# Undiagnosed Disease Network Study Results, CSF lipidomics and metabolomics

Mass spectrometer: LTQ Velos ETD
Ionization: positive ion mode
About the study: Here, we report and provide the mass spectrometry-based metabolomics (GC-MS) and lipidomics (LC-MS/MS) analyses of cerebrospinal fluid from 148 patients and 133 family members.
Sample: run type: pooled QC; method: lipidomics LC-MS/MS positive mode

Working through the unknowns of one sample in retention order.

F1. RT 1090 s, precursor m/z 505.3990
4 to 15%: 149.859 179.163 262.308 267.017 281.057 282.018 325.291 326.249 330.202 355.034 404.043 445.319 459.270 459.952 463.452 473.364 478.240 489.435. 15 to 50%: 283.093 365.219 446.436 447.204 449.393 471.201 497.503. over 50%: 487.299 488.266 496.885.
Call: Ion formula probably C30H53N2O4+. A better scan would help confirm this. Much of the strong signal is not assigned to this ion.

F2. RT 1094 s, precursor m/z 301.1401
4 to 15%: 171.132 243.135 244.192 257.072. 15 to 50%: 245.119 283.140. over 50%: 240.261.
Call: Ion formula probably C16H22NaO4+.

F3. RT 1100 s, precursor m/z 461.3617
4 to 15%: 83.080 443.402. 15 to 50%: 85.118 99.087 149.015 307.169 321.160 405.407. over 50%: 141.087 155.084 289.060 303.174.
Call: Ion formula probably C29H49O4+. A better scan would help confirm this. Much of the strong signal is not assigned to this ion.

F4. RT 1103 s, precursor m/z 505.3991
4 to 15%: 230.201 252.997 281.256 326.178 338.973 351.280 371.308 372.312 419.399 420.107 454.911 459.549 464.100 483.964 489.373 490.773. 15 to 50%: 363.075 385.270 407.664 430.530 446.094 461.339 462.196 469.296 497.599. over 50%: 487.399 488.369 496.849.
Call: Ion formula probably C30H53N2O4+. A better scan would help confirm this.

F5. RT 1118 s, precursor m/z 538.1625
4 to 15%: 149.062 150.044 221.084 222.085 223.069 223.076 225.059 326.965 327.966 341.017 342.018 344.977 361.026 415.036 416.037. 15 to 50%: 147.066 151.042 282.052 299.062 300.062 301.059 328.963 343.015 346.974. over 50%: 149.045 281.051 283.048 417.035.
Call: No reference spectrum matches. No confident formula. Fragments with one fitting formula: 149.045 C5H9O5+, 147.066 C6H11O4+.

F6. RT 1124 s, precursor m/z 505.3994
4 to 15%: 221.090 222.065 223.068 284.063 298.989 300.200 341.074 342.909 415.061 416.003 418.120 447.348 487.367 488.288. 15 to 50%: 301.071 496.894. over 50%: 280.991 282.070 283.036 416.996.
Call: Ion formula probably C30H53N2O4+. A better scan would help confirm this. Much of the strong signal is not assigned to this ion.

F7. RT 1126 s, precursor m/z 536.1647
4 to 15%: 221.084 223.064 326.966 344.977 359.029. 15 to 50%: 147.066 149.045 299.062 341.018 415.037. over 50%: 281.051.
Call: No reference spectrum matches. No confident formula. Fragments with one fitting formula: 149.045 C5H9O5+, 147.066 C6H11O4+.

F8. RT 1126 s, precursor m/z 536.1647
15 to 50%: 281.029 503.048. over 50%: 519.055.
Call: Likely siloxane background ion. A better scan would help confirm this.

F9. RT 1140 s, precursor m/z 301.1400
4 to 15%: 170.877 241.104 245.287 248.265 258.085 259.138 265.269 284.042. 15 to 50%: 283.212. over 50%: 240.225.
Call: The ion is C16H22NaO4+. This ion alone may not settle the call.

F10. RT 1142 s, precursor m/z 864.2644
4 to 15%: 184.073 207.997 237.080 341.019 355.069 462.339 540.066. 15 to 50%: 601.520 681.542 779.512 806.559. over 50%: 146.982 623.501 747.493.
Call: Likely siloxane background ion. A better scan would help confirm this.

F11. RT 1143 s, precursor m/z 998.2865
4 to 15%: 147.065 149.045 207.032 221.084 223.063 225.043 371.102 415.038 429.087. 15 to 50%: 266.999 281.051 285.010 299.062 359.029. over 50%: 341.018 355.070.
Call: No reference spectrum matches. No confident formula. Fragments with one fitting formula: 149.045 C5H9O5+, 147.065 C6H11O4+.

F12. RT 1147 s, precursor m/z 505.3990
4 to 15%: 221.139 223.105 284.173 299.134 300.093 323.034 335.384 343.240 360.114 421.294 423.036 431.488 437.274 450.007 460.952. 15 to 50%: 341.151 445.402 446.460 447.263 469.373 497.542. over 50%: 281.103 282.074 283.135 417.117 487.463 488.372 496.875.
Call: Ion formula probably C30H53N2O4+. Much of the strong signal is not assigned to this ion.

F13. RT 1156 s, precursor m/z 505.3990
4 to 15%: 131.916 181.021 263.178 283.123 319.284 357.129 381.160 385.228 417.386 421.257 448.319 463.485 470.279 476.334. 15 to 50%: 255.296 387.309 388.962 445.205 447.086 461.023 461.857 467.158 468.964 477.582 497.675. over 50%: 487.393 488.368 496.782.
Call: Ion formula probably C30H53N2O4+.

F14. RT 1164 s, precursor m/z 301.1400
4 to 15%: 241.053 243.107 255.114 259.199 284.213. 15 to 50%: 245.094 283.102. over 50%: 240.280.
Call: The ion is C16H22NaO4+. This ion alone may not settle the call.

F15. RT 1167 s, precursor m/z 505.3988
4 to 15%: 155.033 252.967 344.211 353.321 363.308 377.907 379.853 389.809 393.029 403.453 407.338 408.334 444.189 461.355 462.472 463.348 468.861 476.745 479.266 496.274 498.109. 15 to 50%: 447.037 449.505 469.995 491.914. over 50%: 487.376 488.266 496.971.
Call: Ion formula probably C30H53N2O4+. A better scan would help confirm this. Much of the strong signal is not assigned to this ion.
